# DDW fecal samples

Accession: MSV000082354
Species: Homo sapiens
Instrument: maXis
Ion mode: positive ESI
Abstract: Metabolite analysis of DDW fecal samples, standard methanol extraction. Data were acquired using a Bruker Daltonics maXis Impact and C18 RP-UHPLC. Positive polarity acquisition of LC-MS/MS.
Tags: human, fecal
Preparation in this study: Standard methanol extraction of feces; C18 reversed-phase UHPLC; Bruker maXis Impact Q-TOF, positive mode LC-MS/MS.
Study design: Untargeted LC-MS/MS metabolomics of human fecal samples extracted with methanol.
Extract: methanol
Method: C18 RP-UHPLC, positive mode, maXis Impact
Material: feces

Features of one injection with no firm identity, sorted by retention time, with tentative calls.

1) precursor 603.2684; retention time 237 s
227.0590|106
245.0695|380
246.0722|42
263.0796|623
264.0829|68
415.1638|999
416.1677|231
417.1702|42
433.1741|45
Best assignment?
Ranked ion formulas (unconfirmed): C32H40N2NaO8+ (100% of fragment height). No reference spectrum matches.

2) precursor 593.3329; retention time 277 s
343.1650|999 [C19H23N2O4+]
344.1713|557 [C19H24N2O4+•]
345.1751|130
466.2337|55 [C26H32N3O5+]
467.2398|59
468.2484|81 [C26H34N3O5+]
469.2548|74
470.2630|56 [C26H36N3O5+]
591.3184|157
593.3326|114 [precursor]
Annotation?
Ion C33H45N4O6+, likely [M+H]+ of C33H44N4O6; structure open. Likely class: Tetrapyrroles and derivatives. Confidence 0.88.
Candidates for C33H44N4O6 [M+H]+, with the chance of each: CCC1=C(C)C(=O)NC1CC1=NC(=Cc2[nH]c(CC3NC(=O)C(CC)C3C)c(C)c2CCC(=O)O)C(CCC(=O)O)=C1C (in silico): 12%; CCC=C(C)C(Cc1[nH]c(C=C2N=C(CC3NC(=O)C(C)=C3CC)C(C)=C2CCC(=O)O)c(CCC(=O)O)c1C)NC=O: 4%; not listed: 84%

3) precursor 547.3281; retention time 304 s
299.1763|999 [C18H23N2O2+]
300.1821|628 [C18H24N2O2+•]
301.1841|110
423.2496|51
424.2586|74 [C25H34N3O3+]
425.2673|50 [C27H37O4+]
547.3274|78 [precursor]
What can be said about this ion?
Ion C32H43N4O4+, likely [M+H]+ of C32H42N4O4; structure open. Confidence 0.80.

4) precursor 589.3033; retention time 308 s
299.1402|331 [C17H19N2O3+]
301.1553|42 [C17H21N2O3+]
333.1839|70 [C23H25O2+]
346.1902|70 [C22H24N3O+]
348.2050|229
349.2099|63
392.1979|122 [C23H26N3O3+]
405.2005|48 [C21H29N2O6+]
406.2118|196 [C24H28N3O3+]
407.2180|60
421.2360|173 [C27H33O4+]
447.2128|75
464.2183|763 [C26H30N3O5+]
465.2240|716 [C26H31N3O5+•]
466.2333|999 [C26H32N3O5+]
467.2362|215
589.3022|185 [precursor]
What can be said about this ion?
Ion C33H41N4O6+, likely [M+H]+ of C33H40N4O6; structure open. Likely class: Tetrapyrroles and derivatives. Confidence 0.87.
Candidates for C33H40N4O6 [M+H]+, with the chance of each: CC=C1C(=CC2=NC(=Cc3[nH]c(CC4NC(=O)C(CC)=C4C)c(C)c3CCC(=O)O)C(CCC(=O)O)=C2C)NC(=O)C1C (in silico): 13%; not listed: 87%

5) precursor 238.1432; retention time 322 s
108.0811|44 [C7H10N+]
109.0629|60
119.0867|53
136.1121|228 [C9H14N+]
148.0749|214 [C9H10NO+]
150.1255|69
162.0907|41 [C10H12NO+]
178.1221|999 [C11H16NO+]
179.1268|62
238.1432|85 [precursor]
What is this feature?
Ion C13H20NO3+, likely [M+H]+ of C13H19NO3; structure open. A better scan would help confirm this. Confidence 0.82.

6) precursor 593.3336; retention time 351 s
124.0748|57 [C7H10NO+]
180.1016|999 [C10H14NO2+]
181.1052|131
303.1703|497 [C17H23N2O3+]
304.1779|96
343.1640|136 [C19H23N2O4+]
344.1729|47
468.2538|112 [C31H34NO3+]
Annotation?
Tentatively Urobilinogen, CCC1=C(C)C(Cc2[nH]c(Cc3[nH]c(CC4NC(=O)C(C)=C4CC)c(C)c3CCC(=O)O)c(CCC(=O)O)c2C)NC1=O (C33H44N4O6, [M+H]+). Likely class: Tetrapyrroles and derivatives. Confidence 0.65.
Candidates for C33H44N4O6 [M+H]+, with the chance of each: Urobilinogen, CCC1=C(C)C(Cc2[nH]c(Cc3[nH]c(CC4NC(=O)C(C)=C4CC)c(C)c3CCC(=O)O)c(CCC(=O)O)c2C)NC1=O: 65%; CCC1=C(C)C(Cc2[nH]c(Cc3[nH]c(CC4NC(=O)C(CC)=C4C)c(C)c3CCC(=O)O)c(CCC(=O)O)c2C)NC1=O: 6%; not listed: 29%

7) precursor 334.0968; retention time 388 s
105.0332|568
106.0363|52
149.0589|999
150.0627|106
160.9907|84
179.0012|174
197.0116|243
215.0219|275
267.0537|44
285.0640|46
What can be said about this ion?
Ranked ion formulas (unconfirmed): C13H20NO7S+ (81% of fragment height). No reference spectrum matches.

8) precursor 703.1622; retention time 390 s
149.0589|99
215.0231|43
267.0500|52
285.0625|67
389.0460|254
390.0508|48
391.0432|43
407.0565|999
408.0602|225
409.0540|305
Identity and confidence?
Ranked ion formulas (unconfirmed): C28H32FN2O18+ (100% of fragment height); C28H35N2O17S+ (100% of fragment height). If C28H32FN2O18+: peaks explained: 409.0540 C13H14FN2O12+, 391.0432 C13H12FN2O11+, 285.0625 C9H14FO9+, 149.0589 C9H9O2+. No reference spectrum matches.

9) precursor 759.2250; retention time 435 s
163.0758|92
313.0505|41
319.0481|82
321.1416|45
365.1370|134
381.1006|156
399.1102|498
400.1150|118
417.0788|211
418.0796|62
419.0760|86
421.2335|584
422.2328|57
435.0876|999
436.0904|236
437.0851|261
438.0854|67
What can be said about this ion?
No formula scored well. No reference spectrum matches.

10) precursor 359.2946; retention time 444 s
81.0699|280 [C6H9+]
93.0698|211 [C7H9+]
95.0852|487 [C7H11+]
107.0843|539
109.1010|370 [C8H13+]
119.0848|195 [C9H11+]
121.1009|559 [C9H13+]
123.1163|170 [C9H15+]
133.1003|251 [C10H13+]
135.1161|999 [C10H15+]
147.1168|272 [C11H15+]
149.1313|883
153.0902|157 [C9H13O2+]
161.1309|160
163.1107|158 [C11H15O+]
163.1477|421 [C12H19+]
177.1618|222
181.1205|145
189.1625|194
195.1370|201 [C12H19O2+]
203.1788|157 [C15H23+]
235.1672|149
239.1316|158
249.1844|267 [C16H25O2+]
257.1423|190
275.1509|645
293.1621|164
359.2949|540 [precursor]
Which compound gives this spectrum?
Tentatively Lithocholic acid, CC(CCC(=O)O)C1CCC2C3CCC4CC(O)CCC4(C)C3CCC12C (C24H40O3, [M+H-H2O]+). Likely class: Steroids and steroid derivatives. Confidence 0.59.
Candidates for C24H40O3 [M+H-H2O]+, with the chance of each: Lithocholic acid, CC(CCC(=O)O)C1CCC2C3CCC4CC(O)CCC4(C)C3CCC12C: 59%; CC(CCC(=O)O)C1CCC2C3CCC4CCCC(O)C4(C)C3CCC12C: 4%; 7alpha-Hydroxy-5beta-cholan-24-oic Acid, CC(CCC(=O)O)C1CCC2C3C(O)CC4CCCCC4(C)C3CCC12C: 3%; not listed: 34%

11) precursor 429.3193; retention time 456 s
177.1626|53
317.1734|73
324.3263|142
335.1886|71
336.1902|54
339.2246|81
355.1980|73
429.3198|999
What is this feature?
Best ion formula, uncertain: C22H46NaO6+. A better scan would help confirm this.

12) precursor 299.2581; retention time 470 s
67.0550|108 [C5H7+]
69.0711|91
71.0876|204
79.0551|170 [C6H7+]
81.0699|760 [C6H9+]
83.0853|190 [C6H11+]
91.0537|165 [C7H7+]
93.0685|95
95.0852|694 [C7H11+]
96.0885|81
97.1018|253 [C7H13+]
105.0694|124 [C8H9+]
107.0857|454 [C8H11+]
109.1003|453 [C8H13+]
119.0855|132 [C9H11+]
121.1005|134 [C9H13+]
123.1163|641 [C9H15+]
133.1007|276 [C10H13+]
137.1293|81
141.1270|999 [C9H17O+]
142.1320|79
147.1175|220 [C11H15+]
161.1354|77
169.1576|155
183.1728|98
235.2401|119
245.2251|172 [C18H29+]
253.2509|135
Annotation?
Tentatively 10-Oxooctadecanoic acid, CCCCCCCCC(=O)CCCCCCCCC(=O)O (C18H34O3, [M+H]+). Likely class: Fatty Acyls. Confidence 0.65.
Candidates for C18H34O3 [M+H]+, with the chance of each: 10-Oxooctadecanoic acid, CCCCCCCCC(=O)CCCCCCCCC(=O)O: 65%; not listed: 35%

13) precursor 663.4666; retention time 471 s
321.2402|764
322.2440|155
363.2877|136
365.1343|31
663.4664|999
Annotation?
Ion C33H68NaO11+, likely [M+Na]+ of C33H68O11; structure open. Another ion of the same compound would help confirm this. Confidence 0.80.

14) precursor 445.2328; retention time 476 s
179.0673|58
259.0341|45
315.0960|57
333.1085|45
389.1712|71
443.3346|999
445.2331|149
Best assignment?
Best ion formula, uncertain: C20H39NaO7P+. Much of the strong signal is not assigned to this ion.

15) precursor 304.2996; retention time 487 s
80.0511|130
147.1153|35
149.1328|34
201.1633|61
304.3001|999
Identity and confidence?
Composition C21H38N+; not identified further.

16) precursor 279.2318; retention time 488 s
65.0397|47
67.0553|335
79.0541|74 [C6H7+]
81.0700|788 [C6H9+]
83.0857|56 [C6H11+]
93.0705|167 [C7H9+]
95.0859|999 [C7H11+]
96.0893|66
105.0689|75 [C8H9+]
107.0847|191 [C8H11+]
109.1008|695 [C8H13+]
119.0862|106 [C9H11+]
121.1008|213 [C9H13+]
123.1156|299
131.0834|99
133.1049|53
135.1152|133
137.1312|147
145.1019|119 [C11H13+]
147.1174|57 [C11H15+]
149.1344|67
159.1152|49
161.1320|79 [C12H17+]
163.1499|53
173.1322|69
187.1494|98
237.1858|58 [C15H25O2+]
279.2320|100 [precursor]
Identity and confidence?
Likely the lipid FA 18:3 (C18H30O2, [M+H]+). Confidence 0.82.

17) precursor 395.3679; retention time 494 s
81.0703|173 [C6H9+]
91.0549|173 [C7H7+]
95.0857|270 [C7H11+]
105.0702|221 [C8H9+]
107.0861|263 [C8H11+]
109.1014|187 [C8H13+]
117.0684|167
119.0843|175
121.1025|109
123.1172|157 [C9H15+]
131.0854|335 [C10H11+]
133.1007|525 [C10H13+]
135.1164|191 [C10H15+]
145.1006|999 [C11H13+]
146.1044|132
147.1165|507 [C11H15+]
149.1323|170 [C11H17+]
157.1005|356 [C12H13+]
159.1158|818 [C12H15+]
160.1204|126
161.1332|184 [C12H17+]
171.1164|131 [C13H15+]
173.1325|324 [C13H17+]
185.1312|168
199.1471|172 [C15H19+]
213.1635|157 [C16H21+]
255.2107|130 [C19H27+]
395.3678|671 [precursor]
Best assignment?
Best ion formula, uncertain: C29H47+. Likely class: Steroids and steroid derivatives. Confidence 0.88.
Candidates, with the chance of each: Ikshusterol, CCC(CCC(C)C1CCC2C3C(O)C=C4CC(O)CCC4(C)C3CCC12C)C(C)C as [M+H-2H2O]+: 19%; Stigmast-4-ene-3,6-diol, CCC(CCC(C)C1CCC2C3CC(O)C4=CC(O)CCC4(C)C3CCC12C)C(C)C as [M+H-2H2O]+: 4%; CCC(CCC(C)C1CCC2C3C=CC4=CC=CCC4(C)C3CCC12C)C(C)C as [M+H]+: 4%; not listed: 73%

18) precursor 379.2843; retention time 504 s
79.0546|60 [C6H7+]
81.0703|47 [C6H9+]
91.0545|90 [C7H7+]
93.0707|98 [C7H9+]
95.0493|487 [C6H7O+]
95.0854|118 [C7H11+]
105.0697|91 [C8H9+]
107.0498|75 [C7H7O+]
107.0844|100
109.1001|67
113.0595|999 [C6H9O2+]
114.0624|75
119.0853|95 [C9H11+]
121.0658|54
121.1006|82 [C9H13+]
131.0858|114 [C10H11+]
133.1010|112 [C10H13+]
135.0790|45
135.1154|166
143.0856|54 [C11H11+]
145.1007|92 [C11H13+]
147.1160|61 [C11H15+]
157.1019|44 [C12H13+]
159.1165|68 [C12H15+]
161.1342|42
171.1161|53 [C13H15+]
219.2109|67 [C16H27+]
301.2519|66 [C21H33O+]
Identity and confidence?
Ion C23H39O4+, likely [M+H]+ of C23H38O4; structure open. Confidence 0.71.
Candidates for C23H38O4 [M+H]+, with the chance of each: Persenone A, CCCCCC=CCC=CCCCCCC=CC(=O)CC(O)COC(C)=O: 49%; not listed: 51%

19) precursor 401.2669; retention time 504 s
95.0480|19
113.0591|103 [C6H9O2+]
125.0205|84 [C4H6NaO3+]
311.2958|15
399.3055|20
401.2672|999 [precursor]
Annotation?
Best ion formula, uncertain: C23H38NaO4+. Confidence 0.80.
